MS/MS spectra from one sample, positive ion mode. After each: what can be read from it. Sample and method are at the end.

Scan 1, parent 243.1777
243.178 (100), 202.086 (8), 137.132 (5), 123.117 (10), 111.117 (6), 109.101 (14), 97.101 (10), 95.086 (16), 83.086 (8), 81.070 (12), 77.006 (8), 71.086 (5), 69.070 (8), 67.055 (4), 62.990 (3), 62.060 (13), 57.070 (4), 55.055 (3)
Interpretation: Ion C14H27OS+, likely [M+H]+ of C14H26OS; structure open. This scan alone may not settle the call. tR 4.0 min.
Peak formulas, by exact mass: 243.178 = C14H27OS+ precursor; 137.132 = C10H17+; 123.117 = C9H15+; 111.117 = C8H15+; 109.101 = C8H13+; 97.101 = C7H13+; 95.086 = C7H11+; 83.086 = C6H11+; 81.070 = C6H9+; 77.006 = C2H5OS+; 71.086 = C5H11+; 69.070 = C5H9+; 67.055 = C5H7+; 62.990 = CH3OS+; 57.070 = C4H9+; 55.055 = C4H7+

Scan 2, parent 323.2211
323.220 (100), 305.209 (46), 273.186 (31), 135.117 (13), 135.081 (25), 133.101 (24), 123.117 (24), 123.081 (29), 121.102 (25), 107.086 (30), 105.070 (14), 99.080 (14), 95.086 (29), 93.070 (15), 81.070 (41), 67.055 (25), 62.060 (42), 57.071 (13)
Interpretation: Ion C19H31O4+, likely [M+H]+ of C19H30O4; structure open. tR 4.0 min.
Chance of each structure for C19H30O4 [M+H]+: Rapanone, CCCCCCCCCCCCCC1=C(O)C(=O)C=C(O)C1=O: 17%; none of these: 83%
Peak formulas, by exact mass: 323.220 = C19H31O4+ precursor; 273.186 = C18H25O2+ loss of CH6O2; 135.117 = C10H15+; 135.081 = C9H11O+; 133.101 = C10H13+; 123.117 = C9H15+; 123.081 = C8H11O+; 121.102 = C9H13+; 107.086 = C8H11+; 105.070 = C8H9+; 99.080 = C6H11O+; 95.086 = C7H11+; 93.070 = C7H9+; 81.070 = C6H9+; 67.055 = C5H7+; 57.071 = C4H9+

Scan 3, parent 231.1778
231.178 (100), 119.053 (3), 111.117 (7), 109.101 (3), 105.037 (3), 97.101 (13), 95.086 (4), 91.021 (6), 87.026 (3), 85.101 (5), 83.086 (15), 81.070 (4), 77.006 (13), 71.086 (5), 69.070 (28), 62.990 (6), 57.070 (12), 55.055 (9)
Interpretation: Ion C13H27OS+, likely [M+H]+ of C13H26OS; structure open. tR 4.0 min.
Chance of each structure for C13H26OS [M+H]+: 1-sulfinyltridecane, CCCCCCCCCCCCC=S=O: 11%; none of these: 89%
Peak formulas, by exact mass: 231.178 = C13H27OS+ precursor; 119.053 = C5H11OS+; 111.117 = C8H15+; 109.101 = C8H13+; 105.037 = C4H9OS+; 97.101 = C7H13+; 95.086 = C7H11+; 91.021 = C3H7OS+; 87.026 = C4H7S+; 85.101 = C6H13+; 83.086 = C6H11+; 81.070 = C6H9+; 77.006 = C2H5OS+; 71.086 = C5H11+; 69.070 = C5H9+; 62.990 = CH3OS+; 57.070 = C4H9+; 55.055 = C4H7+

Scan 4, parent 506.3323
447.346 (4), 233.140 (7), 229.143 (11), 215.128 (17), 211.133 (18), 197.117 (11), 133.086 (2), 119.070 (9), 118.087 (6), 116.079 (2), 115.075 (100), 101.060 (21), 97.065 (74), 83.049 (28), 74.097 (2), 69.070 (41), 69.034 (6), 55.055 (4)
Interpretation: Best ion formula, uncertain: C25H48NO9+. This scan alone may not settle the call. tR 4.0 min.
Peak formulas, by exact mass: 233.140 = C11H21O5+; 229.143 = C12H21O4+; 215.128 = C11H19O4+; 211.133 = C12H19O3+; 197.117 = C11H17O3+; 119.070 = C5H11O3+; 118.087 = C5H12NO2+; 115.075 = C6H11O2+; 101.060 = C5H9O2+; 97.065 = C6H9O+; 83.049 = C5H7O+; 69.070 = C5H9+; 69.034 = C4H5O+; 55.055 = C4H7+

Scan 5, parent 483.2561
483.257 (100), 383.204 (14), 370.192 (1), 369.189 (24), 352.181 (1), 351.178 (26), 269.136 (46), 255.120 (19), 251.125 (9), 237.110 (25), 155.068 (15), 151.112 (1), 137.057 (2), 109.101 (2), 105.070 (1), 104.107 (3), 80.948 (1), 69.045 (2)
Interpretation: Ion C23H40NaO9+, likely [M+Na]+ of C23H40O9; structure open. This scan alone may not settle the call. tR 4.0 min.
Peak formulas, by exact mass: 483.257 = C23H40NaO9+ precursor; 351.178 = C17H28NaO6+; 269.136 = C12H22NaO5+; 255.120 = C11H20NaO5+; 251.125 = C12H20NaO4+; 237.110 = C11H18NaO4+; 155.068 = C6H12NaO3+; 109.101 = C8H13+

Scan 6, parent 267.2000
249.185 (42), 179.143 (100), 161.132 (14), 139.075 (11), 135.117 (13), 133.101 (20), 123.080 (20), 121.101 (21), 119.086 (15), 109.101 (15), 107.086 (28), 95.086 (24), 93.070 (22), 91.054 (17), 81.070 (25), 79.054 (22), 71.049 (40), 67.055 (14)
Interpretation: By mass alone: 67.055 C5H7+. No confident formula. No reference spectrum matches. tR 4.0 min.

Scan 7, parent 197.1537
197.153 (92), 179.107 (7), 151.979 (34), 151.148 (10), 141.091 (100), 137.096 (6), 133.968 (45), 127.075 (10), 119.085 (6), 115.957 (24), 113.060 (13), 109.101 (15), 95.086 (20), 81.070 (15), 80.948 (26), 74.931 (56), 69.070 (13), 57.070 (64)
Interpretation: Ion C12H21O2+, likely [M+H]+ of C12H20O2; structure open. tR 4.0 min.
Peak formulas, by exact mass: 197.153 = C12H21O2+ precursor; 151.148 = C11H19+ loss of CH2O2; 141.091 = C8H13O2+ loss of C4H8; 137.096 = C9H13O+ loss of C3H8O; 127.075 = C7H11O2+ loss of C5H10; 119.085 = C9H11+ loss of C3H10O2; 113.060 = C6H9O2+ loss of C6H12; 109.101 = C8H13+ loss of C4H8O2; 95.086 = C7H11+; 81.070 = C6H9+; 69.070 = C5H9+; 57.070 = C4H9+

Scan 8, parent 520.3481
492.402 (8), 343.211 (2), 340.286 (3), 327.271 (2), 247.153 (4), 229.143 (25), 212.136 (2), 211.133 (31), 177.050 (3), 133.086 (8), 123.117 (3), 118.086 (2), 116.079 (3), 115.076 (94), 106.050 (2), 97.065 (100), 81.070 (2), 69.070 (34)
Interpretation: Candidate ion formulas, none certain: C26H50NO9+, score 0.50. Under C26H50NO9+: fragments: 229.143 C12H21O4+, 211.133 C12H19O3+, 133.086 C6H13O3+, 115.076 C6H11O2+, 97.065 C6H9O+, 69.070 C5H9+. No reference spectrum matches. tR 4.1 min.

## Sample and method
Source given for the study: environmental samples
Acquired on: Q Exactive
Preparation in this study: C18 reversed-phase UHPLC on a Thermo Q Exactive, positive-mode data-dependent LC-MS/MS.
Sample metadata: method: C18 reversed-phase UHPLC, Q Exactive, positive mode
Data set: EMP 500 Metabolomics
